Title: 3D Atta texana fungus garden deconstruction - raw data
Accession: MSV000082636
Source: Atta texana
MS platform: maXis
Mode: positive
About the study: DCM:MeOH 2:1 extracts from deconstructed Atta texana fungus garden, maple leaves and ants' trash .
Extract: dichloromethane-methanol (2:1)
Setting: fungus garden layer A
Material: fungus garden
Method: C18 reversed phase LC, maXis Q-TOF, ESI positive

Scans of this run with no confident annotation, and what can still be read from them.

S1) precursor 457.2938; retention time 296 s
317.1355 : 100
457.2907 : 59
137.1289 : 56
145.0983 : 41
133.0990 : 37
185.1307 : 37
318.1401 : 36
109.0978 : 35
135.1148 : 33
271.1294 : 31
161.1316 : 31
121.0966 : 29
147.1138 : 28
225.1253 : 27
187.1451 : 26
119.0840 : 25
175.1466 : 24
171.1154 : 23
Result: By mass alone: 161.1316 C12H17+, 121.0966 C4H13N2O2+. No confident formula. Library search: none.

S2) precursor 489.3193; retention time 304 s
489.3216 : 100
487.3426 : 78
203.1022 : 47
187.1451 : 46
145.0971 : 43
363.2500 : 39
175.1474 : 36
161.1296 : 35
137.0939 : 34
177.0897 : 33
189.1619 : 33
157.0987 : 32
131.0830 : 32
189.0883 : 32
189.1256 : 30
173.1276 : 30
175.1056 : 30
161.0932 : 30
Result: Ion formula probably C29H45O6+. Much of the strong signal is not assigned to this ion.

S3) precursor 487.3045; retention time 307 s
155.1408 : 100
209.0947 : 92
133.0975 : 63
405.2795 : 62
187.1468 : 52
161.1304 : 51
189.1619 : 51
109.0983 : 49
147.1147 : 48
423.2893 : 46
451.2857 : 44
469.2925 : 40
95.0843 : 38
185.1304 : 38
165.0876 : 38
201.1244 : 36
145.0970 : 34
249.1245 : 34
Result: Ion formula probably C29H43O6+. This scan alone may not settle the call. Much of the strong signal is not assigned to this ion.

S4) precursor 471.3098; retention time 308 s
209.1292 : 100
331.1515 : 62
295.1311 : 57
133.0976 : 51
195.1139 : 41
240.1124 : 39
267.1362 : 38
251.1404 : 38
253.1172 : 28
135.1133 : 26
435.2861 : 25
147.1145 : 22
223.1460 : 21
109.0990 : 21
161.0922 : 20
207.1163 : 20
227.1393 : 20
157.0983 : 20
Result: Ion formula C29H43O5+; adduct and structure open. This scan alone may not settle the call. Much of the strong signal is not assigned to this ion.

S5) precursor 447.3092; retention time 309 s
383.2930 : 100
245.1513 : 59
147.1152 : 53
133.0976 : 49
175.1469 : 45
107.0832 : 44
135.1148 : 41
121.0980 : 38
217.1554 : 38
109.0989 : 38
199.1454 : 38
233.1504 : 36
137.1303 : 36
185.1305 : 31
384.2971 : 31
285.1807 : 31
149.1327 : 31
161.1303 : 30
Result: Ion formula C27H43O5+; adduct and structure open. This scan alone may not settle the call. Much of the strong signal is not assigned to this ion.

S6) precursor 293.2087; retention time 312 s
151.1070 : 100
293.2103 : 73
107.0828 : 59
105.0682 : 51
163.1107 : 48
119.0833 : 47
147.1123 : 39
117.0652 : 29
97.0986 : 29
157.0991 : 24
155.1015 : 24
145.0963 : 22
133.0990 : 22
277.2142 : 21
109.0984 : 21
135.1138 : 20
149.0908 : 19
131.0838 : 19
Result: No confident formula. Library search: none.

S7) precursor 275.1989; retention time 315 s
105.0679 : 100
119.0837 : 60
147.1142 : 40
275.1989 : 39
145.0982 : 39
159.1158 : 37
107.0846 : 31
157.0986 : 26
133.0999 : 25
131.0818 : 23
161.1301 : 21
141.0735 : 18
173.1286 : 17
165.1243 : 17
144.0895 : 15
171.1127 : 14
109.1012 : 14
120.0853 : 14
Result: Ion formula probably C18H27O2+. This scan alone may not settle the call. Much of the strong signal is not assigned to this ion.

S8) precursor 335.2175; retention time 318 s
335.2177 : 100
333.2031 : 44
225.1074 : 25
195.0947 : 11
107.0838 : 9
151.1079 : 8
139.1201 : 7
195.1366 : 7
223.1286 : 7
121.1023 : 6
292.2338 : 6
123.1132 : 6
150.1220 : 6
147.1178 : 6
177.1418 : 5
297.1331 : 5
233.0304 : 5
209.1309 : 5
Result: Ion formula probably C18H32NaO4+. This scan alone may not settle the call.

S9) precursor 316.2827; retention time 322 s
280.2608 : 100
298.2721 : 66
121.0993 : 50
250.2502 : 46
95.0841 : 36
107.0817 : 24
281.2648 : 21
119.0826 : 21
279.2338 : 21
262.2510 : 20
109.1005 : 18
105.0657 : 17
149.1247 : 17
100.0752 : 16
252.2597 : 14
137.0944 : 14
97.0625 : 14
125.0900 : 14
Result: Ion formula C18H38NO3+; adduct and structure open. This scan alone may not settle the call. Much of the strong signal is not assigned to this ion.

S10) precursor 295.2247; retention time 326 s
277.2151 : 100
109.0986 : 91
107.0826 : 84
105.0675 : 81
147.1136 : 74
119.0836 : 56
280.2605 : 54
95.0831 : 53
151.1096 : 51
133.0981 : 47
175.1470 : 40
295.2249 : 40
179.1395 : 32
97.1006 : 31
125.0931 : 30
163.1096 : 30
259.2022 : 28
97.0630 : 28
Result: Ion formula C18H31O3+; adduct and structure open. This scan alone may not settle the call. Much of the strong signal is not assigned to this ion.

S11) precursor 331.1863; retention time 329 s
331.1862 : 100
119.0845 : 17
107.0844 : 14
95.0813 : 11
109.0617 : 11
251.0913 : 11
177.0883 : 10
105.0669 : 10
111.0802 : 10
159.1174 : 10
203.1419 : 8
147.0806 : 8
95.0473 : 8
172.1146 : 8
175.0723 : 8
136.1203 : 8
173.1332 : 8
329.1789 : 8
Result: Ion formula probably C18H28NaO4+. This scan alone may not settle the call.

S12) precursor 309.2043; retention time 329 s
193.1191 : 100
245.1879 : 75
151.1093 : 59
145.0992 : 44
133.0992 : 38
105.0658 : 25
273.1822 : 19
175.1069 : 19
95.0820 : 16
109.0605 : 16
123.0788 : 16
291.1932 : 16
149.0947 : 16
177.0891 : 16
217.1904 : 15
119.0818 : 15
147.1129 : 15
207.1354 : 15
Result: Ion formula probably C18H29O4+. This scan alone may not settle the call. Much of the strong signal is not assigned to this ion.

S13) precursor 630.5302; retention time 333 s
318.2985 : 100 <C18H40NO3+>
300.2879 : 26 <C18H38NO2+>
319.3027 : 20
282.2775 : 18 <C18H36NO+>
628.2849 : 10
627.2786 : 9
301.2906 : 7
283.2813 : 5
567.2607 : 3
270.2769 : 3
320.3067 : 3
568.2628 : 2
264.2682 : 2
252.2663 : 2
Result: Tentatively the lipid Cer 36:1;O6 (C36H71NO7, [M+H]+).

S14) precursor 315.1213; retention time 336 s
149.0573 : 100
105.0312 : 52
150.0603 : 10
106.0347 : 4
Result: Ion formula probably C18H19O5+. This scan alone may not settle the call. Much of the strong signal is not assigned to this ion.

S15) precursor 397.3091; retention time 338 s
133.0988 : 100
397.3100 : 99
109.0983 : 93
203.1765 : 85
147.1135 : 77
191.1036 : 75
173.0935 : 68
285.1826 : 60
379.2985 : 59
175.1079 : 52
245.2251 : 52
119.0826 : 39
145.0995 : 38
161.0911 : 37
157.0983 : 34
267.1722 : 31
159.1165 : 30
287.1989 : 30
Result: Ion formula probably C27H41O2+. This scan alone may not settle the call. Much of the strong signal is not assigned to this ion.
